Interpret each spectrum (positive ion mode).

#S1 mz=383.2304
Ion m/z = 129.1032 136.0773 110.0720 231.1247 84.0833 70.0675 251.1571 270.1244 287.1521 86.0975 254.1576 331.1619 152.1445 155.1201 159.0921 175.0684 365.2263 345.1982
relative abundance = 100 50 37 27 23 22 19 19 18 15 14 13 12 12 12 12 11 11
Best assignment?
Small ions: 159.0921 C10H11N2+, 152.1445 C10H18N+, 136.0773 C8H10NO+, 86.0975 C5H12N+. Often a marker: 136.0773 (tyrosine immonium); isomers are possible. Formula: undetermined. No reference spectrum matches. Elutes at 235 s.

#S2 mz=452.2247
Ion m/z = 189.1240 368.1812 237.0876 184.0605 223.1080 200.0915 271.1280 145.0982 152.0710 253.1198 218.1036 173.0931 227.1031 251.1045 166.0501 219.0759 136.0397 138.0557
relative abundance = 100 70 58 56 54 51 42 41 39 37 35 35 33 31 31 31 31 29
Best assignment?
Small ions: 173.0931 C7H13N2O3+, 145.0982 C6H13N2O2+. Formula: undetermined. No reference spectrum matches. Elutes at 30 s.

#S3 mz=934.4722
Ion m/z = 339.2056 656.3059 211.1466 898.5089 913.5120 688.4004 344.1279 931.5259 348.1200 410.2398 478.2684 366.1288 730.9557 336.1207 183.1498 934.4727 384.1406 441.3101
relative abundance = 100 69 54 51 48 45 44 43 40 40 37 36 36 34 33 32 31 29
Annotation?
Ion C43H68N9O12S+, likely [M+H]+ of C43H67N9O12S; structure open. Class: Polypeptides. Elutes at 288 s.
Assigned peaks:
  934.4727: C43H68N9O12S+ (precursor)
  183.1498: C10H19N2O+

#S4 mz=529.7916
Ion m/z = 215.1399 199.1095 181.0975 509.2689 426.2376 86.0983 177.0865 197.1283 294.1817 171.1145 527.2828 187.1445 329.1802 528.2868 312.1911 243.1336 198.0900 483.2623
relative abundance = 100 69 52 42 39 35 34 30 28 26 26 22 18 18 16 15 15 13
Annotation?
Formula: undetermined. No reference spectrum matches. Elutes at 238 s.

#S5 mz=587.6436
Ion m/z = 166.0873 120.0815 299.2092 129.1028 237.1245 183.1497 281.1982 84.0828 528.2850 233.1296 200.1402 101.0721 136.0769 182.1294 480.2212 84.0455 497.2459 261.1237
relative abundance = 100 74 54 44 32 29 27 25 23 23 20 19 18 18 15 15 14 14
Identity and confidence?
Small ions: 136.0769 C8H10NO+, 120.0815 C8H10N+, 101.0721 C4H9N2O+, 84.0455 C4H6NO+. Often a marker: 136.0769 (tyrosine immonium), 120.0815 (phenylalanine immonium); isomers are possible. Formula: undetermined. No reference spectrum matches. Elutes at 238 s.

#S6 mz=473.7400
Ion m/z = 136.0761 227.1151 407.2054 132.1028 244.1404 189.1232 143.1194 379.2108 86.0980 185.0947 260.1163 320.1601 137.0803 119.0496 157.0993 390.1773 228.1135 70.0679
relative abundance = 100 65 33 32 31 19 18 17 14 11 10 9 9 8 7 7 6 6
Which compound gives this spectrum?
Small ions: 143.1194 C7H15N2O+, 86.0980 C5H12N+. Formula: undetermined. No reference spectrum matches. Elutes at 216 s.

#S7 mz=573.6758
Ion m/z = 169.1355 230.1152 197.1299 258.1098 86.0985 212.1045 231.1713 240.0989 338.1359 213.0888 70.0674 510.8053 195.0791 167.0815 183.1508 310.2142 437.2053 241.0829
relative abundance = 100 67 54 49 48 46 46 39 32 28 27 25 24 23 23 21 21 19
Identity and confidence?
Small ions: 169.1355 C9H17N2O+. Formula: undetermined. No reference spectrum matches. Elutes at 289 s.

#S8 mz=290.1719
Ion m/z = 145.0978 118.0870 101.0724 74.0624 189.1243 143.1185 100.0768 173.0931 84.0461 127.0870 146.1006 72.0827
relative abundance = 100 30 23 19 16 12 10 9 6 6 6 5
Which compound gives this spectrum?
Tentatively Thr-Ala-Val, CC(NC(=O)C(N)C(C)O)C(=O)NC(C(=O)O)C(C)C or a related isomer (C12H23N3O5, [M+H]+). Class: Carboxylic acids and derivatives. Elutes at 28 s.
Assigned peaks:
  189.1243: C8H17N2O3+
  173.0931: C7H13N2O3+
  145.0978: C6H13N2O2+
  143.1185: C7H15N2O+
  127.0870: C6H11N2O+
  118.0870: C5H12NO2+
  101.0724: C4H9N2O+
  100.0768: C5H10NO+
Possible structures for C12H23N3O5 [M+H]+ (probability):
  Thr-Ala-Val, CC(NC(=O)C(N)C(C)O)C(=O)NC(C(=O)O)C(C)C: 0.53
  none of these: 0.47

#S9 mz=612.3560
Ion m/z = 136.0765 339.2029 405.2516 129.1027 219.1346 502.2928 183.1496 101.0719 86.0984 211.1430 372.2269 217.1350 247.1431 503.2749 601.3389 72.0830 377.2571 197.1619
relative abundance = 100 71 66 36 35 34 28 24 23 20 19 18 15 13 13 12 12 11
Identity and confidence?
Small ions: 101.0719 C4H9N2O+. Formula: undetermined. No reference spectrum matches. Elutes at 253 s.

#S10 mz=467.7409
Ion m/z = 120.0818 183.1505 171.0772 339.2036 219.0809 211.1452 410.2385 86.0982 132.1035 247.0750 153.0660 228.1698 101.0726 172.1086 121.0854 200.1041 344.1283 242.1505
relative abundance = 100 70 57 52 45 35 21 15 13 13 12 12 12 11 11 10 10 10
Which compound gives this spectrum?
Small ions: 172.1086 C7H14N3O2+, 171.0772 C7H11N2O3+, 132.1035 C6H14NO2+, 120.0818 C8H10N+, 101.0726 C4H9N2O+. Often a marker: 120.0818 (phenylalanine immonium); isomers are possible. Formula: undetermined. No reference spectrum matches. Elutes at 286 s.

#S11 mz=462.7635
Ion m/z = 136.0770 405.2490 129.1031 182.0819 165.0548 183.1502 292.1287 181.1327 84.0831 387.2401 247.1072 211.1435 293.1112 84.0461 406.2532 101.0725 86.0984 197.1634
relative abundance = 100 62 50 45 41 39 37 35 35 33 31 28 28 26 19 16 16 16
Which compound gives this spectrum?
Small ions: 136.0770 C8H10NO+, 101.0725 C4H9N2O+. Often a marker: 136.0770 (tyrosine immonium); isomers are possible. Formula: undetermined. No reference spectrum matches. Elutes at 223 s.

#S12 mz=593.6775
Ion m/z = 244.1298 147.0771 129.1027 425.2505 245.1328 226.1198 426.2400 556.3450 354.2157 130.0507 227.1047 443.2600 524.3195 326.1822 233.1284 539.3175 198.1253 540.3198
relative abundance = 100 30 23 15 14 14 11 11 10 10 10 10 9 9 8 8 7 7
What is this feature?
Small ions: 147.0771 C5H11N2O3+, 130.0507 C5H8NO3+. Formula: undetermined. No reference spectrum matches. Elutes at 220 s.

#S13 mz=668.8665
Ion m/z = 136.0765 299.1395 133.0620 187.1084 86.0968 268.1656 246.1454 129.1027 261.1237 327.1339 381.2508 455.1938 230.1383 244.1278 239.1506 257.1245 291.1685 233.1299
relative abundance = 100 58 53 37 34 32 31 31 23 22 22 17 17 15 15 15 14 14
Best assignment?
Small ions: 86.0968 C5H12N+. Often a marker: 86.0968 (leucine or isoleucine immonium); isomers are possible. Formula: undetermined. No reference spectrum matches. Elutes at 222 s.

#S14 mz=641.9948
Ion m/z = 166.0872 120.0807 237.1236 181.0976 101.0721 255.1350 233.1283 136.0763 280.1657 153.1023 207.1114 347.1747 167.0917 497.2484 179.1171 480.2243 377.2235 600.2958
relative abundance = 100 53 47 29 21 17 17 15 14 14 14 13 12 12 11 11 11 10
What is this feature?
Small ions: 120.0807 C8H10N+, 101.0721 C4H9N2O+. Often a marker: 120.0807 (phenylalanine immonium); isomers are possible. Formula: undetermined. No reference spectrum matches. Elutes at 237 s.

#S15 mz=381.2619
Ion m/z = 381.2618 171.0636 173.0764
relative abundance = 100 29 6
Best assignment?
Ion formula probably C20H38NaO5+. Elutes at 381 s.
Assigned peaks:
  381.2618: C20H38NaO5+ (precursor)
  171.0636: C6H12NaO4+

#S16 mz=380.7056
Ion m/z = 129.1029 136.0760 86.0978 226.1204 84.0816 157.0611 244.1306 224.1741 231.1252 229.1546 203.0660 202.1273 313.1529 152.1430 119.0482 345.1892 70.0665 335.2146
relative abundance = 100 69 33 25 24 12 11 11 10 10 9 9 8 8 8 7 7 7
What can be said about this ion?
Small ions: 157.0611 C6H9N2O3+, 86.0978 C5H12N+, 84.0816 C5H10N+, 70.0665 C4H8N+. Often a marker: 86.0978 (leucine or isoleucine immonium), 84.0816 (lysine or pipecolate immonium); isomers are possible. Formula: undetermined. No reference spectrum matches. Elutes at 235 s.

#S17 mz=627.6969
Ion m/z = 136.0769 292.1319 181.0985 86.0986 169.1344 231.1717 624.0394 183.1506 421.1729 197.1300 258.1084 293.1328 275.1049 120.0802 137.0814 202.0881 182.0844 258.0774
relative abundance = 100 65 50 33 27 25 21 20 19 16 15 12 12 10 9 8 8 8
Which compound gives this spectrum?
Small ions: 136.0769 C8H10NO+. Often a marker: 136.0769 (tyrosine immonium); isomers are possible. Formula: undetermined. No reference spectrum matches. Elutes at 294 s.

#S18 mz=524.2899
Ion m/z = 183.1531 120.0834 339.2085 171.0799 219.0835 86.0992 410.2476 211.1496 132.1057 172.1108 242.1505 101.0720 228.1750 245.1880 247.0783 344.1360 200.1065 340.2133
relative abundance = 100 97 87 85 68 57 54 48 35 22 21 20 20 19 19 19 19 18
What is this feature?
Small ions: 101.0720 C4H9N2O+. Formula: undetermined. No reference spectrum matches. Elutes at 305 s.

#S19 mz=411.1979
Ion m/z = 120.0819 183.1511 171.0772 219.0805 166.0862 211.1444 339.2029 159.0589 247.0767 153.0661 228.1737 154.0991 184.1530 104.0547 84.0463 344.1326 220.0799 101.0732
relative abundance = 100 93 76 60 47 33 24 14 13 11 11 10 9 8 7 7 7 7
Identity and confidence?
Small ions: 171.0772 C7H11N2O3+, 120.0819 C8H10N+. Often a marker: 120.0819 (phenylalanine immonium); isomers are possible. Formula: undetermined. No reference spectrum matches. Elutes at 251 s.

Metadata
Source given for the study: food metagenome
MS platform: maXis
Preparation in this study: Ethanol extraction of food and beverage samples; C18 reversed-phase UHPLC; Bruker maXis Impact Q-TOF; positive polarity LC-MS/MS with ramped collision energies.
Method: C18 RP-UHPLC, Bruker maXis Impact Q-TOF, positive mode LC-MS/MS
Material: food and beverage
Extract: ethanol
Data set: Global Foodomics dataset 3500
Tags: food
